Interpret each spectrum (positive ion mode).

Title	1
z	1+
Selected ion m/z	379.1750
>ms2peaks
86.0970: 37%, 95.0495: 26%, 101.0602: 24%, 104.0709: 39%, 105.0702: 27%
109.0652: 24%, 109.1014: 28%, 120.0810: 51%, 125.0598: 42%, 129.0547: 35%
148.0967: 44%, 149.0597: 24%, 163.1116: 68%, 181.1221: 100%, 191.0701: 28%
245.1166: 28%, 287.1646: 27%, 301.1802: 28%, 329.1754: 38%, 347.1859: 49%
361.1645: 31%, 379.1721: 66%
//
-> Neutral losses: H2O to 361.1645. Fragments with one fitting formula: 163.1116 C11H15O+, 148.0967 C6H14NO3+, 129.0547 C6H9O3+, 125.0598 C7H9O2+, 120.0810 C8H10N+, 109.1014 C8H13+, 109.0652 C7H9O+, 105.0702 C8H9+, 104.0709 C4H10NO2+, 101.0602 C5H9O2+, 95.0495 C6H7O+, 86.0970 C5H12N+. Possible markers: 120.0810 (phenylalanine immonium), 86.0970 (leucine or isoleucine immonium). RT 6.6 min.

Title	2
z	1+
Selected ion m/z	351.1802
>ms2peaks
81.0705: 32% [C6H9+], 95.0496: 54% [C6H7O+], 95.0860: 32% [C7H11+], 105.0702: 32% [C8H9+], 107.0860: 35% [C8H11+]
109.0651: 68% [C7H9O+], 109.1015: 49% [C8H13+], 119.0858: 36% [C9H11+], 123.0807: 32% [C8H11O+], 133.1012: 38%
135.0805: 38%, 145.1011: 31%, 157.1012: 31% [C12H13+], 161.0961: 35% [C11H13O+], 165.1275: 39% [C11H17O+]
245.0933: 91%, 287.1647: 33% [C18H23O3+ loss of CH2O2 + H2O], 305.1385: 44% [C17H21O5+ loss of C2H6O], 315.1590: 37% [C19H23O4+ loss of 2 H2O], 319.1189: 31%
333.1702: 41% [C19H25O5+ loss of H2O], 351.1790: 100% [C19H27O6+ (precursor)]
//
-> C19H27O6+; most likely C19H26O6 as [M+H]+. No structure assigned. RT 6.4 min.

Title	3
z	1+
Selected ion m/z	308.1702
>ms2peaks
87.0446: 62% [C4H7O2+], 101.0601: 34% [C5H9O2+], 105.0550: 5% [C4H9O3+], 119.0705: 100% [C5H11O3+], 155.0703: 30% [C8H11O3+]
173.0809: 33% [C8H13O4+], 187.0966: 3%, 191.0914: 15% [C8H15O5+], 192.1014: 3%, 205.1070: 19% [C9H17O5+]
230.1172: 4%, 259.1177: 8% [C12H19O6+ loss of CH7NO], 276.1236: 3%, 290.1428: 2%
//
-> [M+NH4]+ of C13H22O7; best candidate, uncertain: COC(=O)CC(C)OC(=O)CC(C)OC(=O)CC(C)O. RT 6.3 min.
Possible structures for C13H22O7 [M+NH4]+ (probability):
  50% COC(=O)CC(C)OC(=O)CC(C)OC(=O)CC(C)O
  50% none of these

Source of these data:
Source given for the study: environmental samples
Instrument: Q Exactive
Material: seawater dissolved organic matter
Method: IODA acquisition, positive mode
Project: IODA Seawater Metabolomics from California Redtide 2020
Keywords: DOM, Redtide, California, IODA, DDA, LC-MS/MS
